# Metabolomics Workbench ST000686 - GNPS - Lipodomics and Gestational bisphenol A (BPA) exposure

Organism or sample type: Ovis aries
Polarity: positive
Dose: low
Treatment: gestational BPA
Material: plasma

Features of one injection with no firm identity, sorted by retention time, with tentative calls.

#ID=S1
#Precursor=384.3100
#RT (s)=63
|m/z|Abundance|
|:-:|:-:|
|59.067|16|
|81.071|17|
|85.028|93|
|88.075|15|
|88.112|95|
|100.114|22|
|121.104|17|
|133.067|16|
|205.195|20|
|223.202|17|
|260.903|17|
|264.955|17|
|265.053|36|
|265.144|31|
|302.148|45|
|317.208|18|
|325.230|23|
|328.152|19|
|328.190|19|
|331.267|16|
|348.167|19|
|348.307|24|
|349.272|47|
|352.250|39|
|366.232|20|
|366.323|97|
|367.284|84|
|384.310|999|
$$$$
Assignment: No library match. No confident formula. Losses from the precursor: NH3 to 367.284, H2O + NH3 to 349.272. By mass alone: 88.112 C5H14N+, 88.075 C4H10NO+, 85.028 C4H5O2+.

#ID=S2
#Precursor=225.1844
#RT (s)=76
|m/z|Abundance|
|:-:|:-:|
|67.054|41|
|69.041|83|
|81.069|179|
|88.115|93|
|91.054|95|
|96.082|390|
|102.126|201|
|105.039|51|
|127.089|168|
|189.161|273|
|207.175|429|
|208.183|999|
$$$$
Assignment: Best ion formula, uncertain: C14H25O2+.
Candidates for C14H24O2 [M+H]+, with the chance of each: OC12CCCCC1(O)C1CCCCC1CC2 (0.10); 1-[8-(1-hydroxyethyl)-4-tricyclo[5.2.1.02,6]decanyl]ethanol, CC(O)C1CC2C3CC(C(C)O)C(C3)C2C1 (0.05); 4-[5-(3-hydroxybutyl)cyclohexa-1,4-dien-1-yl]butan-2-ol, CC(O)CCC1=CCC=C(CCC(C)O)C1 (0.04); something else (0.81)
Peaks: 67.054 C5H7+; 81.069 C6H9+; 91.054 C7H7+; 207.175 C14H23O+ (H2O lost)

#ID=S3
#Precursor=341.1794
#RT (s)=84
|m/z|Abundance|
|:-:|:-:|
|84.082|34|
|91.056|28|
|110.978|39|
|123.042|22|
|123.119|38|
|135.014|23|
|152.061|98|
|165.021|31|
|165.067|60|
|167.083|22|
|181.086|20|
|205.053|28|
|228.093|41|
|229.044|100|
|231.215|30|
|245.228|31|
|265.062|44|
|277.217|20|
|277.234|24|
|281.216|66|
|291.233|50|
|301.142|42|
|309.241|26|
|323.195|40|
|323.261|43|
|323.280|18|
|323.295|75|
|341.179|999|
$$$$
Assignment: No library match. No confident formula. By mass alone: 91.056 C7H7+. Possible markers: 91.056 (benzyl or tropylium).

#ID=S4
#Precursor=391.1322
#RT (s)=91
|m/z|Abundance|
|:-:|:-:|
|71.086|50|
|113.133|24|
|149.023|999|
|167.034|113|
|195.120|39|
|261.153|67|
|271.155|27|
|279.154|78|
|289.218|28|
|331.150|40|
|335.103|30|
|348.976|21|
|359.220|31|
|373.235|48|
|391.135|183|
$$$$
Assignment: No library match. Formula candidates: C19H23N2O5S+ 0.56. If right, neutral C19H22N2O5S, [M+H]+. Assuming C19H23N2O5S+: fragment formulas: 167.034 C8H7O4+, 149.023 C8H5O3+, 71.086 C5H11+.

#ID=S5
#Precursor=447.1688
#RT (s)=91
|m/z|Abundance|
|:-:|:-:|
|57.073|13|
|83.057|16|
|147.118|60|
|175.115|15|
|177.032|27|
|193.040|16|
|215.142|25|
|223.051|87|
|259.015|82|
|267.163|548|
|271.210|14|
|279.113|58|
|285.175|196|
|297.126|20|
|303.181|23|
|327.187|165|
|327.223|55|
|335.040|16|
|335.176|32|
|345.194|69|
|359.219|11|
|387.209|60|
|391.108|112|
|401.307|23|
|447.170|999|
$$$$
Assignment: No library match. Formula candidates: C22H28N2O6P+ 0.13. Losses from the precursor: C4H8 to 391.108. By mass alone: 147.118 C11H15+.

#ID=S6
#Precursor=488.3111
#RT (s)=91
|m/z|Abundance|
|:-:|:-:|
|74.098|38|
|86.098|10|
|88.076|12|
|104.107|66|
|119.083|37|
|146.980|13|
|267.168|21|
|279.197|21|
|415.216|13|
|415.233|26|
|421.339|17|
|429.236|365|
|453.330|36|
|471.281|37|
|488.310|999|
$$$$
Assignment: Likely formula C23H48NO6P ([M+Na]+, ion C23H48NNaO6P+).
Peaks: 104.107 C5H14NO+; 429.236 C20H39NaO6P+ (C3H9N lost); 471.281 C23H45NaO6P+ (NH3 lost); 488.310 C23H48NNaO6P+ (precursor)

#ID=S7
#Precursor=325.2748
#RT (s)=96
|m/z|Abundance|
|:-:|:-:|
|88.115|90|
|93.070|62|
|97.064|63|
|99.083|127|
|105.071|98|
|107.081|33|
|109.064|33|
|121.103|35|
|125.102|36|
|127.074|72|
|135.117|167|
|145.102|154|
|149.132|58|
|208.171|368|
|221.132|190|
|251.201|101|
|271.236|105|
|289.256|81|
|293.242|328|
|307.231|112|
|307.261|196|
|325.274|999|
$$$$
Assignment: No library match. No confident formula. By mass alone: 135.117 C10H15+, 107.081 C3H11N2O2+, 105.071 C8H9+, 93.070 C7H9+.

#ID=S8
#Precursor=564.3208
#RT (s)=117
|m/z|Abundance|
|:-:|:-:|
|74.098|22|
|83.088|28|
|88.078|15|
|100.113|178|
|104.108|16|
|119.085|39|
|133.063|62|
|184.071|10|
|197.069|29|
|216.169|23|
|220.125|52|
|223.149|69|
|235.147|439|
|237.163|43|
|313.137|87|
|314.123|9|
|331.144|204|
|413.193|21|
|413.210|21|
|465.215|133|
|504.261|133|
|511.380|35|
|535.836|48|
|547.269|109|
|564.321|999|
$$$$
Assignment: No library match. No confident formula. By mass alone: 119.085 C9H11+, 100.113 C6H14N+.

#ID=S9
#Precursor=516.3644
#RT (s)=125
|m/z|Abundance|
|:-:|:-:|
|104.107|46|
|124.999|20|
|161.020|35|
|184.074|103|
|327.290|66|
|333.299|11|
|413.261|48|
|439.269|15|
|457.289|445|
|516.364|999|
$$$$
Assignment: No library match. No confident formula. Losses from the precursor: C3H9N to 457.289. By mass alone: 104.107 C5H14NO+.

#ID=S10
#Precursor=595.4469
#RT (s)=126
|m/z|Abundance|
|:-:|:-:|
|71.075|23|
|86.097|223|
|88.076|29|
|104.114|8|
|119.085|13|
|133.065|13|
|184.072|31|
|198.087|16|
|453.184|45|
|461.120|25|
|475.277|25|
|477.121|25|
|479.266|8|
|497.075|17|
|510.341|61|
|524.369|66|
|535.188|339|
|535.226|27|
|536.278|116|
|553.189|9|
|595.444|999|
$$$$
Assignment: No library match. No confident formula. By mass alone: 88.076 C4H10NO+, 86.097 C5H12N+.

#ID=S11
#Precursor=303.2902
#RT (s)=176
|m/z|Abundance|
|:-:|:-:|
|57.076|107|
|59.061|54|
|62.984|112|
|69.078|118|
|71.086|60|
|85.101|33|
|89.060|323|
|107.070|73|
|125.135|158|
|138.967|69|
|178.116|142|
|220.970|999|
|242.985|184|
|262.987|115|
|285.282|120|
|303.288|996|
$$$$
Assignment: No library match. No confident formula. By mass alone: 107.070 C4H11O3+, 89.060 C4H9O2+, 71.086 C5H11+, 59.061 C2H7N2+. Possible markers: 89.060 (polyethylene glycol unit).

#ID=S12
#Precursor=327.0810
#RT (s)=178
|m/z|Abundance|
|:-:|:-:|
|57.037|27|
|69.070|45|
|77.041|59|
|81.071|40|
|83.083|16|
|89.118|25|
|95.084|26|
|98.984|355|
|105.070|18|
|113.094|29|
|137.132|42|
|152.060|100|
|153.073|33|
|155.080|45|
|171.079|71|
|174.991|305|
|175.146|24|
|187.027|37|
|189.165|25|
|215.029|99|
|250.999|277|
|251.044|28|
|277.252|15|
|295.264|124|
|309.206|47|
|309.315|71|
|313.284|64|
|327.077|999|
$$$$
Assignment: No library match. No confident formula. By mass alone: 81.071 C6H9+, 69.070 C5H9+.

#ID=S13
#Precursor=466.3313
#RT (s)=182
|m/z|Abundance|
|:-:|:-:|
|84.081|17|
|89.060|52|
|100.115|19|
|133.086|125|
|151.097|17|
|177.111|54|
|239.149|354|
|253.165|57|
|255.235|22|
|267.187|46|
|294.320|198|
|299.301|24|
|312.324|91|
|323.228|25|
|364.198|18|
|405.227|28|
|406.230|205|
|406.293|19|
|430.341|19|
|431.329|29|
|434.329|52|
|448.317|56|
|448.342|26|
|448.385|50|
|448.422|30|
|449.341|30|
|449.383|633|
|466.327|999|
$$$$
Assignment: Best ion formula, uncertain: C23H49NO6P+. A better scan would help confirm this.

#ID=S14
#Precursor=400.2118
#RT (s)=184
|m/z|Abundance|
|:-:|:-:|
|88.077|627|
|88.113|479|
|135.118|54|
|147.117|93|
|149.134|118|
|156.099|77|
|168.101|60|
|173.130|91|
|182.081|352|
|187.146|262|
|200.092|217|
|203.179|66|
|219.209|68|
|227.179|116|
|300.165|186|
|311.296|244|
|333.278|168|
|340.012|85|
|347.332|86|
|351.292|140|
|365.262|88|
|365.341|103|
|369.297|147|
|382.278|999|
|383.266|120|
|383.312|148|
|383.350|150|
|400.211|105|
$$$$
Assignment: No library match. No confident formula. By mass alone: 149.134 C11H17+, 147.117 C11H15+, 135.118 C10H15+, 88.113 C5H14N+, 88.077 C4H10NO+.

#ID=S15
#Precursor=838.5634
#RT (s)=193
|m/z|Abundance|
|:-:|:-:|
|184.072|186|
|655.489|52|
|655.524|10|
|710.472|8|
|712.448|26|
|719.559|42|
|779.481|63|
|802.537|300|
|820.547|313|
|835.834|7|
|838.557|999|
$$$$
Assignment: Best ion formula, uncertain: C46H81NO10P+.
Peaks: 184.072 C5H15NO4P+; 779.481 C43H72O10P+ (C3H9N lost); 802.537 C46H77NO8P+ (2 H2O lost); 820.547 C46H79NO9P+ (H2O lost); 838.557 C46H81NO10P+ (precursor)

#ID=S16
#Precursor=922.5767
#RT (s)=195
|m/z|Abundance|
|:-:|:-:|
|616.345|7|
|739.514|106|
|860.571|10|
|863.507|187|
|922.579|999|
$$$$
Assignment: Likely formula C48H86NO12P ([M+Na]+, ion C48H86NNaO12P+). Class: Glycerophospholipids.
Candidates for C48H86NO12P [M+Na]+, with the chance of each: CCCCCC=CCC=CCCCCCCCCCC(=O)OCC(COP(=O)([O-])OCC[N+](C)(C)C)OC(=O)CCCC=CCC1C(O)CC(O)OC1C=CC(O)CCCCC (0.17); CCCCCc1oc(CCCCCCCCC(=O)OC(COC(=O)CCCCCCC2C(O)CC(O)C2C=CC(O)CCCCC)COP(=O)([O-])OCC[N+](C)(C)C)c(C)c1C (0.10); CCCCCC=CCC=CCCCCCCCCCC(=O)OC(COC(=O)CCCC=CCC1C(O)CC(O)OC1C=CC(O)CCCCC)COP(=O)([O-])OCC[N+](C)(C)C (0.09); CCCCCC(O)C=CC1C(O)CC(O)C1CCCCCCC(=O)OC(COC(=O)CCCCCCCCCCc1oc(CCC)c(C)c1C)COP(=O)([O-])OCC[N+](C)(C)C (0.08); CCCCCC(O)C=CC1C(O)CC(O)C1CCCCCCC(=O)OCC(COP(=O)([O-])OCC[N+](C)(C)C)OC(=O)CCCCCCCCCCc1oc(CCC)c(C)c1C (0.08); something else (0.48)
Peaks: 860.571 C45H83NO12P+ (C3H3Na lost); 863.507 C45H77NaO12P+ (C3H9N lost); 922.579 C48H86NNaO12P+ (precursor)

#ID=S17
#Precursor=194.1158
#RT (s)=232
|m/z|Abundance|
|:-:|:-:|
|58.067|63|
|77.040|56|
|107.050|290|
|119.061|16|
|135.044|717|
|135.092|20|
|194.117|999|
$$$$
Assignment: [M]+ of C11H16NO2; a weak lead is (4-carboxyphenyl)methyl-trimethylazanium, C[N+](C)(C)Cc1ccc(C(=O)O)cc1 or something close to it.
Candidates for C11H16NO2 [M]+, with the chance of each: (4-carboxyphenyl)methyl-trimethylazanium, C[N+](C)(C)Cc1ccc(C(=O)O)cc1 (0.34); (3-carboxyphenyl)methyl-trimethylazanium, C[N+](C)(C)Cc1cccc(C(=O)O)c1 (0.06); something else (0.60)
Peaks: 107.050 C7H7O+ (C4H9NO lost); 135.044 C8H7O2+ (C3H9N lost); 194.117 C11H16NO2+ (precursor)

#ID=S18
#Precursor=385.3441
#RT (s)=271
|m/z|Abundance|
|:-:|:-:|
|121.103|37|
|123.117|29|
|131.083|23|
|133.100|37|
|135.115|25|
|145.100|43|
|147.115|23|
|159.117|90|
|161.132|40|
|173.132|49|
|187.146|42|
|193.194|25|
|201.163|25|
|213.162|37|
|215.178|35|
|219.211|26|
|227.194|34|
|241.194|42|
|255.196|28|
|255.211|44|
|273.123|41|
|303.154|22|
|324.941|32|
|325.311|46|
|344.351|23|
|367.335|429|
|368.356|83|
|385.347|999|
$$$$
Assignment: Best ion formula, uncertain: C27H45O+.
Peaks: 123.117 C9H15+; 159.117 C12H15+; 161.132 C12H17+; 173.132 C13H17+; 193.194 C14H25+; 201.163 C15H21+; 215.178 C16H23+; 219.211 C16H27+; 241.194 C18H25+; 255.211 C19H27+; 367.335 C27H43+ (H2O lost); 385.347 C27H45O+ (precursor)

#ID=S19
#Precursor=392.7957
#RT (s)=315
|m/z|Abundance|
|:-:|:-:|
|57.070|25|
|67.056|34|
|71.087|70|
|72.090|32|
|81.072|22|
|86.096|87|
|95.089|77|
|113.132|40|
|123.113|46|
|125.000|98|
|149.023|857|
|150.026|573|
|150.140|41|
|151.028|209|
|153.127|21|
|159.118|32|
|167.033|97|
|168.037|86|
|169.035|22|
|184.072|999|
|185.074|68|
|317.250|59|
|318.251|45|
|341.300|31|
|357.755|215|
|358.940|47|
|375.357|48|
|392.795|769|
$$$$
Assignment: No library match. No confident formula. By mass alone: 86.096 C5H12N+, 71.087 C5H11+.
